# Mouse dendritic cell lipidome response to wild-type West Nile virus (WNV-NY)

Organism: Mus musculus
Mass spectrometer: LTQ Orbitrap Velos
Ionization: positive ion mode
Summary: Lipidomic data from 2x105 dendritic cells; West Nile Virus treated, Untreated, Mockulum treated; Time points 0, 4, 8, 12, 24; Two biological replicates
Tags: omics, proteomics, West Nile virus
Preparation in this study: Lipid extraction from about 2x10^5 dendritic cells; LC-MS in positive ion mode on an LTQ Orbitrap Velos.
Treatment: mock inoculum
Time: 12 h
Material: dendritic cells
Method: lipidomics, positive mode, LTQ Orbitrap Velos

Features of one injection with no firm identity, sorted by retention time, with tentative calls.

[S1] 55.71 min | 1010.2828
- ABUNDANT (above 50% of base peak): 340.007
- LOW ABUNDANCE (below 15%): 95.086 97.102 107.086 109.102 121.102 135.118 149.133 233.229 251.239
By mass alone: 149.133 C11H17+, 135.118 C10H15+, 121.102 C9H13+, 109.102 C8H13+, 95.086 C7H11+.

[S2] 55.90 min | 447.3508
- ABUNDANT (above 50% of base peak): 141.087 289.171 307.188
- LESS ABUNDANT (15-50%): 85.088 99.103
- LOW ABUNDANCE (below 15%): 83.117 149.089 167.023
C28H47O4+; most likely C28H46O4 as [M+H]+. No structure assigned. Some main peaks are unassigned, so the spectrum may be mixed.

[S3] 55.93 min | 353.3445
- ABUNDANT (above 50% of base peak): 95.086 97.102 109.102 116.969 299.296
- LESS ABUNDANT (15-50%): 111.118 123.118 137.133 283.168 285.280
Tentative composition C23H45O2+. This scan alone may not settle the call. (p = 0.79).
Annotated peaks: 95.086 C7H11+ | 97.102 C7H13+ | 109.102 C8H13+ | 111.118 C8H15+ | 123.118 C9H15+ | 137.133 C10H17+ | 285.280 C18H37O2+ | 299.296 C19H39O2+

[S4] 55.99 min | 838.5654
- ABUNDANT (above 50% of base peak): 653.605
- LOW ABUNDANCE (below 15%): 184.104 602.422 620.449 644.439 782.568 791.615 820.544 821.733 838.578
Tentatively the lipid PS 40:5 (C46H80NO10P, [M+H]+). This scan alone may not settle the call. (p = 0.69).
Annotated peaks: 602.422 C32H61NO7P+ | 620.449 C36H63NO5P+

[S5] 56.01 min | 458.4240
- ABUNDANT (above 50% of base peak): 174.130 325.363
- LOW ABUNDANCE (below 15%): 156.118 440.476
Ion formula C27H56NO4+; adduct and structure open. This scan alone may not settle the call.

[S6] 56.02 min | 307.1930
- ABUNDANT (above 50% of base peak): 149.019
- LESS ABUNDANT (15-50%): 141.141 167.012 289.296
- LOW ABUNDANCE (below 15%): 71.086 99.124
Tentative composition C18H27O4+. Some main peaks are unassigned, so the spectrum may be mixed.

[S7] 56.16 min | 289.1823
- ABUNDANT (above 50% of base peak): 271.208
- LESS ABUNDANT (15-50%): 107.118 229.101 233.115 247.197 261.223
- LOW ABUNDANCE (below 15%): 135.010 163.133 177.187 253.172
Tentative composition C18H25O3+. This ion alone may not settle the call. Some main peaks are unassigned, so the spectrum may be mixed.

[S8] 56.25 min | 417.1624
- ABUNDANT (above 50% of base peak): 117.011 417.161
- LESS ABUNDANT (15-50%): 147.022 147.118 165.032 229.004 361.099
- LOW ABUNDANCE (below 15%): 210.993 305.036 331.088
Tentatively CC(C)(C)c1ccc(OP2OCC3(COP(O)OC3)CO2)c(C(C)(C)C)c1 or a related isomer (C19H30O6P2, [M+H]+). (p = 0.52).
Annotated peaks: 147.022 C5H8O3P+ | 147.118 C11H15+ | 210.993 C5H9O5P2+ | 229.004 C5H11O6P2+ | 305.036 C11H15O6P2+ | 331.088 C14H21O5P2+ | 361.099 C15H23O6P2+ | 417.161 C19H31O6P2+ (precursor)
Candidates for C19H30O6P2 [M+H]+, with the chance of each: 0.35 CC(C)(C)c1ccc(OP2OCC3(COP(O)OC3)CO2)c(C(C)(C)C)c1 | 0.03 CC(C)(C)c1cccc(C(C)(C)C)c1OP1OCC2(COP(O)OC2)CO1 (in silico) | 0.62 none of these

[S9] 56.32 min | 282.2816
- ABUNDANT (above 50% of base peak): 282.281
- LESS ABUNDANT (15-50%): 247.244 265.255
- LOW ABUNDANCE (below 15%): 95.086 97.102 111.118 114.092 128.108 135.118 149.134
Tentatively the lipid FA 18:1 amide (C18H35NO, [M+H]+). (p = 0.53).
Annotated peaks: 95.086 C7H11+ | 97.102 C7H13+ | 111.118 C8H15+ | 114.092 C6H12NO+ | 128.108 C7H14NO+ | 135.118 C10H15+ | 149.134 C11H17+ | 247.244 C18H31+ | 265.255 C18H33O+ | 282.281 C18H36NO+ (precursor)

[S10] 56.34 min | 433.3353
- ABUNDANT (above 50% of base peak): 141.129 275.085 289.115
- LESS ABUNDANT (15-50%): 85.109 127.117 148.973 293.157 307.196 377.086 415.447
Tentative composition C27H45O4+. Some main peaks are unassigned, so the spectrum may be mixed.

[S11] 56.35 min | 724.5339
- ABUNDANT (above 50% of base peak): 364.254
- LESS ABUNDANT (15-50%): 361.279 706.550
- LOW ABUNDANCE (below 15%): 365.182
Ion formula C41H75NO7P+; adduct and structure open.

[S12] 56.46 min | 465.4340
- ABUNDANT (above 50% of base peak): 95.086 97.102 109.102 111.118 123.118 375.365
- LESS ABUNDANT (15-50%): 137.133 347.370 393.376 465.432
Tentative composition C30H57O3+. (p = 0.58).
Annotated peaks: 95.086 C7H11+ | 97.102 C7H13+ | 109.102 C8H13+ | 111.118 C8H15+ | 123.118 C9H15+ | 137.133 C10H17+ | 347.370 C25H47+ | 375.365 C26H47O+ | 393.376 C26H49O2+ | 465.432 C30H57O3+ (precursor)

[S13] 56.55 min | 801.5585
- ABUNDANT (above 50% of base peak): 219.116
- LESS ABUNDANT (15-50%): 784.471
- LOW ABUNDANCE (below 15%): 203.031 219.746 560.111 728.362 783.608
Tentative composition C48H73N4O6+. This ion alone may not settle the call.

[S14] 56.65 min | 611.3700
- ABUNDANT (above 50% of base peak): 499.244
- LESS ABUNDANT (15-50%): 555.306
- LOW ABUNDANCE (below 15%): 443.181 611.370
Tentative composition C40H52O3P+. Likely class: Benzene and substituted derivatives. (p = 0.66).
Annotated peaks: 443.181 C28H28O3P+ | 499.244 C32H36O3P+ | 555.306 C36H44O3P+ | 611.370 C40H52O3P+ (precursor)
Candidates for C40H51O3P [M+H]+, with the chance of each: 0.10 CC(C)(C)c1ccc(OP(Oc2ccc(-c3ccccc3)cc2)Oc2ccc(C(C)(C)C)cc2C(C)(C)C)c(C(C)(C)C)c1 (in silico) | 0.90 none of these

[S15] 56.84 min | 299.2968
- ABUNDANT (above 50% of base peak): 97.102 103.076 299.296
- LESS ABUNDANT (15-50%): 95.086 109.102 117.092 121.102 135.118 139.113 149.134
Tentatively Methyl stearate, CCCCCCCCCCCCCCCCCC(=O)OC or a related isomer (C19H38O2, [M+H]+). Likely class: Fatty Acyls. (p = 0.51).
Annotated peaks: 95.086 C7H11+ | 97.102 C7H13+ | 103.076 C5H11O2+ | 109.102 C8H13+ | 117.092 C6H13O2+ | 121.102 C9H13+ | 135.118 C10H15+ | 139.113 C9H15O+ | 149.134 C11H17+ | 299.296 C19H39O2+ (precursor)
Candidates for C19H38O2 [M+H]+, with the chance of each: 0.29 Methyl stearate, CCCCCCCCCCCCCCCCCC(=O)OC | 0.03 FA 19:0, CCCCCCCCCCCCCCCCCCC(=O)O | 0.68 none of these

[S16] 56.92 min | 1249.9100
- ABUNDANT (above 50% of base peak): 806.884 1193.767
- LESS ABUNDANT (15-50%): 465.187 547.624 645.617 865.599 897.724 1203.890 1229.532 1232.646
Tentative composition C62H117N14O12+.

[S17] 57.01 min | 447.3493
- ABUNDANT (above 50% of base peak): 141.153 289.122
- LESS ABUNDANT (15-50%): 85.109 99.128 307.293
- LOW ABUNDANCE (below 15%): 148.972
Tentative composition C28H47O4+. This scan alone may not settle the call. Some main peaks are unassigned, so the spectrum may be mixed.

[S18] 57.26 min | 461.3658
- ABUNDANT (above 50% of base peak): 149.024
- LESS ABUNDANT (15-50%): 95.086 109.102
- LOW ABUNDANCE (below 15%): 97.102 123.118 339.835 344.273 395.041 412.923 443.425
C29H49O4+; most likely C29H48O4 as [M+H]+. No structure assigned. Likely class: Benzene and substituted derivatives. (p = 0.87).
Annotated peaks: 95.086 C7H11+ | 97.102 C7H13+ | 109.102 C8H13+ | 123.118 C9H15+ | 149.024 C8H5O3+
Candidates for C29H48O4 [M+H]+, with the chance of each: 0.19 1-O-decyl 2-O-undecyl benzene-1,2-dicarboxylate, CCCCCCCCCCCOC(=O)c1ccccc1C(=O)OCCCCCCCCCC | 0.07 2-henicosoxycarbonylbenzoic acid, CCCCCCCCCCCCCCCCCCCCCOC(=O)c1ccccc1C(=O)O | 0.03 1-O-decyl 2-O-(9-methyldecyl) benzene-1,2-dicarboxylate, CCCCCCCCCCOC(=O)c1ccccc1C(=O)OCCCCCCCCC(C)C | 0.71 none of these

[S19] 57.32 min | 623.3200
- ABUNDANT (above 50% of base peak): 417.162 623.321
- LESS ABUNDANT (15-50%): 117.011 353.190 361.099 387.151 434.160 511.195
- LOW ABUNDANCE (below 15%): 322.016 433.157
Not annotated.

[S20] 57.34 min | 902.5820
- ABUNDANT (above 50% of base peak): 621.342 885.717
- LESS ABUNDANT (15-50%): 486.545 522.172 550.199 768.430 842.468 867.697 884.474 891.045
Tentative composition C47H85NO13P+. This ion alone may not settle the call.

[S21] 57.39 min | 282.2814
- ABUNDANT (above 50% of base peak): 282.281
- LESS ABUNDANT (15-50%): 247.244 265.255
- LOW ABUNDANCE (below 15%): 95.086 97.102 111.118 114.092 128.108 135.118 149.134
Tentatively the lipid FA 18:1 amide (C18H35NO, [M+H]+). (p = 0.50).
Annotated peaks: 95.086 C7H11+ | 97.102 C7H13+ | 111.118 C8H15+ | 114.092 C6H12NO+ | 128.108 C7H14NO+ | 135.118 C10H15+ | 149.134 C11H17+ | 247.244 C18H31+ | 265.255 C18H33O+ | 282.281 C18H36NO+ (precursor)

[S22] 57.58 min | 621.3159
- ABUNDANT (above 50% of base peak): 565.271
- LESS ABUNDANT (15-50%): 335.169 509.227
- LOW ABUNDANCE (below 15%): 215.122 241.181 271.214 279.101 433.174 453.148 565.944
Ion formula C33H51O7P2+; adduct and structure open. This scan alone may not settle the call. Some main peaks are unassigned, so the spectrum may be mixed.

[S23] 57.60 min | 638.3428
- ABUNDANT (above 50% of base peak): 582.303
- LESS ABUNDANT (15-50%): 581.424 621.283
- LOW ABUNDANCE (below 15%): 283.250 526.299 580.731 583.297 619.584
Tentative composition C33H54NO7P2+. This ion alone may not settle the call. Some main peaks are unassigned, so the spectrum may be mixed.

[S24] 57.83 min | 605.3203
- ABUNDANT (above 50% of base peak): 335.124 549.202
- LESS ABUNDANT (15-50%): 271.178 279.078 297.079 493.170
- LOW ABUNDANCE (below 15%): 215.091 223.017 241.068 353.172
Ion formula C33H51O6P2+; adduct and structure open. This scan alone may not settle the call. Some main peaks are unassigned, so the spectrum may be mixed.

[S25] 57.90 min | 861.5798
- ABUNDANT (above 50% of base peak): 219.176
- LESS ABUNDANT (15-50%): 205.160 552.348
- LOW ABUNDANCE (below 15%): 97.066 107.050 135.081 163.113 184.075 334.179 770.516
By mass alone: 163.113 C11H15O+, 97.066 C6H9O+.

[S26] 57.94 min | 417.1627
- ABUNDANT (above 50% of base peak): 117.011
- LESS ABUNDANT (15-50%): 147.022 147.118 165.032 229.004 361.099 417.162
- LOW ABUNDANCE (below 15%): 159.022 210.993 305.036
Tentatively CC(C)(C)c1ccc(OP2OCC3(COP(O)OC3)CO2)c(C(C)(C)C)c1 or a related isomer (C19H30O6P2, [M+H]+). (p = 0.52).
Annotated peaks: 147.022 C5H8O3P+ | 147.118 C11H15+ | 159.022 C6H8O3P+ | 210.993 C5H9O5P2+ | 229.004 C5H11O6P2+ | 305.036 C11H15O6P2+ | 361.099 C15H23O6P2+ | 417.162 C19H31O6P2+ (precursor)
Candidates for C19H30O6P2 [M+H]+, with the chance of each: 0.35 CC(C)(C)c1ccc(OP2OCC3(COP(O)OC3)CO2)c(C(C)(C)C)c1 | 0.03 CC(C)(C)c1cccc(C(C)(C)C)c1OP1OCC2(COP(O)OC2)CO1 (in silico) | 0.62 none of these

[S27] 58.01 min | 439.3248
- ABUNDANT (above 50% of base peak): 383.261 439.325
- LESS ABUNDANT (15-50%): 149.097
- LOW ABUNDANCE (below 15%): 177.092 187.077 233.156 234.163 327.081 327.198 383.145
Tentative composition C29H43O3+. (p = 0.51).
Annotated peaks: 149.097 C10H13O+ | 177.092 C11H13O2+ | 187.077 C12H11O2+ | 233.156 C15H21O2+ | 327.198 C21H27O3+ | 383.261 C25H35O3+ | 439.325 C29H43O3+ (precursor)
Candidates for C29H42O3 [M+H]+, with the chance of each: 0.14 bis(3,5-ditert-butyl-4-hydroxyphenyl)methanone, CC(C)(C)c1cc(C(=O)c2cc(C(C)(C)C)c(O)c(C(C)(C)C)c2)cc(C(C)(C)C)c1O | 0.08 (2,4-ditert-butylphenyl) 3,5-ditert-butyl-4-hydroxybenzoate, CC(C)(C)c1ccc(OC(=O)c2cc(C(C)(C)C)c(O)c(C(C)(C)C)c2)c(C(C)(C)C)c1 | 0.04 bis(2,6-ditert-butyl-4-hydroxyphenyl)methanone, CC(C)(C)c1cc(O)cc(C(C)(C)C)c1C(=O)c1c(C(C)(C)C)cc(O)cc1C(C)(C)C | 0.74 none of these

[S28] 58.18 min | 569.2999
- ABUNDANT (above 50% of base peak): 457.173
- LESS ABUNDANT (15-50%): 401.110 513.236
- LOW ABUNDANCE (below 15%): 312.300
Mass differences fit C4H8 to 513.236. Candidate ion formulas, none certain: C29H45O11+, score 0.61. If right, neutral C29H44O11, [M+H]+. If C29H45O11+: fragments: 513.236 C25H37O11+, 457.173 C21H29O11+, 401.110 C17H21O11+.

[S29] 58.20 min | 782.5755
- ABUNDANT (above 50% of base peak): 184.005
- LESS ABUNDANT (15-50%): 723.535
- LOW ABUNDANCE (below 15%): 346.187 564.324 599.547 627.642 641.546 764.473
C44H81NO8P+; most likely C44H80NO8P as [M+H]+. No structure assigned. Likely class: Glycerophospholipids. (p = 0.77)

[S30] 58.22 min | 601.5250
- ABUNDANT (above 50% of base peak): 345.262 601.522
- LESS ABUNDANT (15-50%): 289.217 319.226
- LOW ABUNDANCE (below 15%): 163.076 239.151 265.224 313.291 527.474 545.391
Ion formula C39H69O4+; adduct and structure open. This scan alone may not settle the call.

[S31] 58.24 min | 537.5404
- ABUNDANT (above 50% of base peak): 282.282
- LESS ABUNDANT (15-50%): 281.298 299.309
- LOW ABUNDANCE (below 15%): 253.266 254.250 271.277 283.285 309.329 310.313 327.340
C34H69N2O2+; most likely C34H68N2O2 as [M+H]+. No structure assigned. Likely class: Fatty Acyls. (p = 0.99).
Annotated peaks: 254.250 C16H32NO+ | 271.277 C16H35N2O+ | 281.298 C18H37N2+ | 282.282 C18H36NO+ | 299.309 C18H39N2O+ | 310.313 C20H40NO+ | 327.340 C20H43N2O+
Candidates for C34H68N2O2 [M+H]+, with the chance of each: 0.30 N-[2-(hexadecanoylamino)ethyl]hexadecanamide, CCCCCCCCCCCCCCCC(=O)NCCNC(=O)CCCCCCCCCCCCCCC | 0.04 CCCCCCCCCCCCCCCCCC(=O)NCCNC(=O)CCCCCCCCCCCCC (in silico) | 0.66 none of these

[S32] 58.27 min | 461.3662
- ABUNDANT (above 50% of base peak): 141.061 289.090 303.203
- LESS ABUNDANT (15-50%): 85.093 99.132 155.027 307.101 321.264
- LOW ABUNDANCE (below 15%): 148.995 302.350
Ion formula C29H49O4+; adduct and structure open. This scan alone may not settle the call. Some main peaks are unassigned, so the spectrum may be mixed.

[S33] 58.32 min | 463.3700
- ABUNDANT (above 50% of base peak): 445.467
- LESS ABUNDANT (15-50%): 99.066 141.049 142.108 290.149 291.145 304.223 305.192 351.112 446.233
Unknown.

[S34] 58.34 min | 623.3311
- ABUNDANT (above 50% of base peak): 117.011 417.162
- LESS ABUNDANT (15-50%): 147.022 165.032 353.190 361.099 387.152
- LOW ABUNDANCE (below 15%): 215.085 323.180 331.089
Candidate ion formulas, none certain: C33H53O7P2+, score 0.68. If right, neutral C33H52O7P2, [M+H]+. If C33H53O7P2+: assigned ions: 417.162 C19H31O6P2+, 387.152 C18H29O5P2+, 361.099 C15H23O6P2+, 353.190 C19H30O4P+, 331.089 C14H21O5P2+, 323.180 C18H28O3P+, 215.085 C10H16O3P+, 165.032 C5H10O4P+, 147.022 C5H8O3P+.
